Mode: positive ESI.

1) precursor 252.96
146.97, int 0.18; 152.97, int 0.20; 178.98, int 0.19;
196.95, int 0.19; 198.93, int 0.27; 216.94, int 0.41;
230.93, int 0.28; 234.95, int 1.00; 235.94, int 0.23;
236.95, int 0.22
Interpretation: Reads as inorganic or metal-containing ion. Retention time: 19.9 min.

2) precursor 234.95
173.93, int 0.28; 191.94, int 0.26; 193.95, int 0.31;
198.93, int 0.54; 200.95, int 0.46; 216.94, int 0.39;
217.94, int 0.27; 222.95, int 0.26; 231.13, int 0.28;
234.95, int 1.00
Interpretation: Reads as inorganic or metal-containing ion. Retention time: 19.9 min.

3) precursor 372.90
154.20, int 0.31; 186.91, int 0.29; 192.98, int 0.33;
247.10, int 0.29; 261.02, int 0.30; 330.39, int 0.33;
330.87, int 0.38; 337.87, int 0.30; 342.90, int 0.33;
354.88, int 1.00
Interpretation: Reads as inorganic or metal-containing ion. Retention time: 20.0 min.

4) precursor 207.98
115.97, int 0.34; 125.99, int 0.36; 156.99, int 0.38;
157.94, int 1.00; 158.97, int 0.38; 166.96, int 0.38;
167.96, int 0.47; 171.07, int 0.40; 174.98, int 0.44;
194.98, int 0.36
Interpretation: Reads as inorganic or metal-containing ion. Retention time: 20.0 min.

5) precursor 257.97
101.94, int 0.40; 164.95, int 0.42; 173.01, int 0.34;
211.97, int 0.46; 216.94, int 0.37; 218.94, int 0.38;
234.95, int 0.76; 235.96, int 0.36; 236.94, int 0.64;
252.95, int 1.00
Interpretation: Reads as inorganic or metal-containing ion. Retention time: 20.3 min.

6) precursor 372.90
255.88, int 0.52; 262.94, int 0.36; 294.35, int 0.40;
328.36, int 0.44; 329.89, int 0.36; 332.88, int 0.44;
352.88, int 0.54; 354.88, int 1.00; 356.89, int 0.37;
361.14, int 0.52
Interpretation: Reads as inorganic or metal-containing ion. Retention time: 20.3 min.

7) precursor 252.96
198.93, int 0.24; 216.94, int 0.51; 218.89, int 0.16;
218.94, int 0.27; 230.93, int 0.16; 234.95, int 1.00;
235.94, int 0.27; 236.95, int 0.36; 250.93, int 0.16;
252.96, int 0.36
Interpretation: Reads as inorganic or metal-containing ion. Retention time: 20.4 min.

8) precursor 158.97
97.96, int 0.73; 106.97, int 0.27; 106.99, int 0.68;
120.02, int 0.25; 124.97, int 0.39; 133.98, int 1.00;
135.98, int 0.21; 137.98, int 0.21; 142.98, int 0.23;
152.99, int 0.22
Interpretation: Reads as inorganic or metal-containing ion. Retention time: 20.5 min.

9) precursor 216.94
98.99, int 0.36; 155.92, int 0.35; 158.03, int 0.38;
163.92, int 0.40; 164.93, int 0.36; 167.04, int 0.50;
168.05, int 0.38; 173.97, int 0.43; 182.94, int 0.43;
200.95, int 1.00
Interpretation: Reads as inorganic or metal-containing ion. Retention time: 20.5 min.

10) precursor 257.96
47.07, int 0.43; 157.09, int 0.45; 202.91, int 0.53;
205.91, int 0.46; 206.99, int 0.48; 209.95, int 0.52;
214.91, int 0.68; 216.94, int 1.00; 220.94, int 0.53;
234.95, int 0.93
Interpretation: Reads as inorganic or metal-containing ion. Retention time: 20.8 min.

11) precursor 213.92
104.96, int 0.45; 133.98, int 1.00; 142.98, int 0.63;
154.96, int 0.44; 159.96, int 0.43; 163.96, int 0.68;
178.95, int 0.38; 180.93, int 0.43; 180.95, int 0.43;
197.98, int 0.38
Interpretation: Reads as inorganic or metal-containing ion. Retention time: 21.3 min.

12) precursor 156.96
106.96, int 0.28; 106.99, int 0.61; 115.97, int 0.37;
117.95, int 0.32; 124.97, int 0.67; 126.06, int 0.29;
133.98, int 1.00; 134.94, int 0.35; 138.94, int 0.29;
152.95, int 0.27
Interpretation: Reads as inorganic or metal-containing ion. Retention time: 21.3 min.

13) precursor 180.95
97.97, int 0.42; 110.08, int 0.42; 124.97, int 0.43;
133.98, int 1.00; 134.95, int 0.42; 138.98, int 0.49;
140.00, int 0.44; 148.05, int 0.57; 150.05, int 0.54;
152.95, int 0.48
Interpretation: Reads as inorganic or metal-containing ion. Retention time: 21.3 min.

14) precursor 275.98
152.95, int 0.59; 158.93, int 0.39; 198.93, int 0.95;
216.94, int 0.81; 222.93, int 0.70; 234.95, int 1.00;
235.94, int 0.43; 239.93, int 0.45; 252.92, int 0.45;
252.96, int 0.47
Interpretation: Reads as inorganic or metal-containing ion. Retention time: 21.4 min.

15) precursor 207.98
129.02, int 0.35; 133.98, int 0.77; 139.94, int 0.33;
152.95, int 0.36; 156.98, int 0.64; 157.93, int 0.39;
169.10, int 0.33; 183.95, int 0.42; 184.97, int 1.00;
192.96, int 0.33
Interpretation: Reads as inorganic or metal-containing ion. Retention time: 21.5 min.

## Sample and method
Organism or sample type: Mus musculus
Instrument: maXis
Material: brain
Project: Autism MIA mouse model 20140808
MassIVE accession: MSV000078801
